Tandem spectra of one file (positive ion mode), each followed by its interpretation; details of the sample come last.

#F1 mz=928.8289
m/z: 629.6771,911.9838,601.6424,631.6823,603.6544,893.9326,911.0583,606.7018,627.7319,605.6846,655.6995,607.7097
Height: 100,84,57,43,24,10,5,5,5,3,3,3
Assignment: Ion formula probably C59H110NO6+. It comes off at 1696 s.

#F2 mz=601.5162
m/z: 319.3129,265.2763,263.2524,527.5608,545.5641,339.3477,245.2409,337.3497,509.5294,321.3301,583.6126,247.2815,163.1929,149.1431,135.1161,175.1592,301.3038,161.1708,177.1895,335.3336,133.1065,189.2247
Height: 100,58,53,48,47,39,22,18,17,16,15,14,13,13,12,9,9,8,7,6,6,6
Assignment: Ion formula probably C39H69O4+. This scan alone may not settle the call. It comes off at 1699 s.

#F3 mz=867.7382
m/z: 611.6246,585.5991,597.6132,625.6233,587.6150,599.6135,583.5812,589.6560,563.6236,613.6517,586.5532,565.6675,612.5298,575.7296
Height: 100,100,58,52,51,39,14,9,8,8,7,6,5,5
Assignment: Ion formula C54H100NaO6+; adduct and structure open. This scan alone may not settle the call. It comes off at 1684 s.

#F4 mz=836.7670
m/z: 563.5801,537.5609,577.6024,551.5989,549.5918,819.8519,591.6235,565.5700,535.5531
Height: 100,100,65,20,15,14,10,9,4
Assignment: Ion formula probably C52H102NO6+. This scan alone may not settle the call. It comes off at 1679 s.

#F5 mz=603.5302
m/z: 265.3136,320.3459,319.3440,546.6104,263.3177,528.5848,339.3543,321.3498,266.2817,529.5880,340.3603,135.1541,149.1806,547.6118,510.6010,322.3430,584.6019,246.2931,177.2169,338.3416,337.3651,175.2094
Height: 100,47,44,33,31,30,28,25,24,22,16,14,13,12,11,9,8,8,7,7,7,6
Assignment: Ion formula C39H71O4+; adduct and structure open. This scan alone may not settle the call. It comes off at 1669 s.

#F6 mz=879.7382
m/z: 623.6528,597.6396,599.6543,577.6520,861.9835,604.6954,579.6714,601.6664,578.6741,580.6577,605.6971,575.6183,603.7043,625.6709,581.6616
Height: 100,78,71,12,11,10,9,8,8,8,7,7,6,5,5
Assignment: Ion formula C55H100NaO6+; adduct and structure open. This scan alone may not settle the call. It comes off at 1667 s.

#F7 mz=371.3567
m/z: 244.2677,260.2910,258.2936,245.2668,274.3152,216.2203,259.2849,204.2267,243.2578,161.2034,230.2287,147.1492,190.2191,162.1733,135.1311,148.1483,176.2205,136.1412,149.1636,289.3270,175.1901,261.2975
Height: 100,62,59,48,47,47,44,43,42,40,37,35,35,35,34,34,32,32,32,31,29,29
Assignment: Ion formula probably C27H45+. The selected precursor is its M+2 isotope peak. It comes off at 1686 s.

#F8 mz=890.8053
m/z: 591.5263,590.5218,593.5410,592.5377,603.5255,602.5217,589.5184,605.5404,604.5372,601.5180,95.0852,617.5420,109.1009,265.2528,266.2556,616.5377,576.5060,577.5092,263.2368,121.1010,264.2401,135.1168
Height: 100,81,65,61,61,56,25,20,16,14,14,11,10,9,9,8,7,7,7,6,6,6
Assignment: Ion formula probably C56H106NO6+. The selected precursor is its M+2 isotope peak. It comes off at 1681 s.

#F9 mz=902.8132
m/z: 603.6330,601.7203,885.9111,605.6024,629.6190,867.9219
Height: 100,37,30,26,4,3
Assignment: Ion formula C57H108NO6+; adduct and structure open. It comes off at 1698 s.

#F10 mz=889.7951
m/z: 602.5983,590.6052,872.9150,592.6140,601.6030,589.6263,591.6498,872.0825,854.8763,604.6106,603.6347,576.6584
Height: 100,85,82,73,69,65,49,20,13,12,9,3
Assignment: Ion formula probably C55H105N2O6+. This ion alone may not settle the call. It comes off at 1673 s.
Assigned peaks: 601.6030 = C40H77N2O+; 589.6263 = C41H81O+

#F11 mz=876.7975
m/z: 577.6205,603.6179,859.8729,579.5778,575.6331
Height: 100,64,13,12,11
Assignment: Ion formula C55H106NO6+; adduct and structure open. This scan alone may not settle the call. It comes off at 1698 s.

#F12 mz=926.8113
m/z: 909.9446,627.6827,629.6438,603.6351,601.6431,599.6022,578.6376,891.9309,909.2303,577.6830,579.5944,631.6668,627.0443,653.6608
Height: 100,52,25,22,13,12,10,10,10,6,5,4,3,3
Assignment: Ion formula C59H108NO6+; adduct and structure open. This scan alone may not settle the call. Much of the strong signal is not assigned to this ion. It comes off at 1671 s.

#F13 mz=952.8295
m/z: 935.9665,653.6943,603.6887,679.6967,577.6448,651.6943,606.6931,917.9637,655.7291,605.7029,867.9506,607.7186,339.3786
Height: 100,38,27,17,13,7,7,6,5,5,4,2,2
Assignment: Ion formula probably C61H110NO6+. Much of the strong signal is not assigned to this ion. It comes off at 1681 s.

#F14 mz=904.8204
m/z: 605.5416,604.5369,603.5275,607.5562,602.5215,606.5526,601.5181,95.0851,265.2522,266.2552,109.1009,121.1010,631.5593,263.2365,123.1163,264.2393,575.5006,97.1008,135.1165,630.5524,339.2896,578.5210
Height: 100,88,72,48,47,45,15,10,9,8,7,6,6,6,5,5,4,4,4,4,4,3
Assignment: Ion formula C57H108NO6+; adduct and structure open. The selected precursor is its M+2 isotope peak. It comes off at 1702 s.

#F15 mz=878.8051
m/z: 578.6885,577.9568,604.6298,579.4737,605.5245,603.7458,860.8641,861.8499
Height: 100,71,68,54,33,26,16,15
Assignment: Ion formula probably C55H106NO6+. The selected precursor is its M+2 isotope peak. It comes off at 1690 s.

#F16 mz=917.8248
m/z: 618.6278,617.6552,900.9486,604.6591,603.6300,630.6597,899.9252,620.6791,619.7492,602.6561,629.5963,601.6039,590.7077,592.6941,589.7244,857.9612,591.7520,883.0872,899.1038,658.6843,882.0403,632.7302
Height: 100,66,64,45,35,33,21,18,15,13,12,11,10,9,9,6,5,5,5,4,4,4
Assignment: Ion formula probably C57H109N2O6+. This ion alone may not settle the call. It comes off at 1702 s.

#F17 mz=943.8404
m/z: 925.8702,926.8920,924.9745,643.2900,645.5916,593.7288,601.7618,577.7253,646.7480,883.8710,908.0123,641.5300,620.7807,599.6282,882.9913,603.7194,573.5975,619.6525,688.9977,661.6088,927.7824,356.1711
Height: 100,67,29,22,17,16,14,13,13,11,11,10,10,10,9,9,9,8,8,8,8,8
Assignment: Ion formula probably C59H111N2O6+. This ion alone may not settle the call. It comes off at 1696 s.

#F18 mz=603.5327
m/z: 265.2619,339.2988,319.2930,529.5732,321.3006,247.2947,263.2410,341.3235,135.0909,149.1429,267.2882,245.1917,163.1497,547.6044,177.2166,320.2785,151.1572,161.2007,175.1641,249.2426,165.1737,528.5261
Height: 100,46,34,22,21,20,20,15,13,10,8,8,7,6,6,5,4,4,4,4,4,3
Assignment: Ion formula probably C39H71O4+. It comes off at 1700 s.

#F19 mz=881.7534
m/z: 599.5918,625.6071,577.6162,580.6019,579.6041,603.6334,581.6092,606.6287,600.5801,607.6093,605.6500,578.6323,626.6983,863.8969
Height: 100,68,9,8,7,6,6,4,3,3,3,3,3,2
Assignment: Ion formula C55H102NaO6+; adduct and structure open. This scan alone may not settle the call. It comes off at 1692 s.

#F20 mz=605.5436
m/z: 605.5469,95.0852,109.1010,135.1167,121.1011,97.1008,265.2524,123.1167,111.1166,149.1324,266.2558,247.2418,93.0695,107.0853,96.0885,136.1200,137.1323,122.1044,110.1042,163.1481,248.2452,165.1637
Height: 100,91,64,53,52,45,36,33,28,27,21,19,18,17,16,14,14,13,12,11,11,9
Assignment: By mass alone: 165.1637 C12H21+, 163.1481 C12H19+, 149.1324 C11H17+, 137.1323 C10H17+, 135.1167 C10H15+, 123.1167 C9H15+, 121.1011 C9H13+, 111.1166 C8H15+, 109.1010 C8H13+, 107.0853 C8H11+, 97.1008 C7H13+, 95.0852 C7H11+, 93.0695 C7H9+. Formula candidates: C34H73N2O6+ 0.09. It comes off at 1698 s.

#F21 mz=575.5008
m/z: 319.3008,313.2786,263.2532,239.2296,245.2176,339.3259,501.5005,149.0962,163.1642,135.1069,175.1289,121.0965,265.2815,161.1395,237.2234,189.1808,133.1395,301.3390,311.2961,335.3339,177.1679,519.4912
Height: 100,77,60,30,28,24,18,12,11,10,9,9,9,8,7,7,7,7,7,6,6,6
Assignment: Ion formula probably C37H67O4+. It comes off at 1675 s.

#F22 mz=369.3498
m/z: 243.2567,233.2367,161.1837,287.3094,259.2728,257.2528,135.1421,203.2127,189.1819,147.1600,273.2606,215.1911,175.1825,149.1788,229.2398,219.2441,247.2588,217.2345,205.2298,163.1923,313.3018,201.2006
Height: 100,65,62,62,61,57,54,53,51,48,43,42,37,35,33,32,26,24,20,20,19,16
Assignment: Ion formula probably C27H45+. This scan alone may not settle the call. Much of the strong signal is not assigned to this ion. It comes off at 1675 s.

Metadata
Instrument: LTQ Velos ETD
Run type: pooled QC
Method: LC-MS/MS lipidomics positive mode
Project: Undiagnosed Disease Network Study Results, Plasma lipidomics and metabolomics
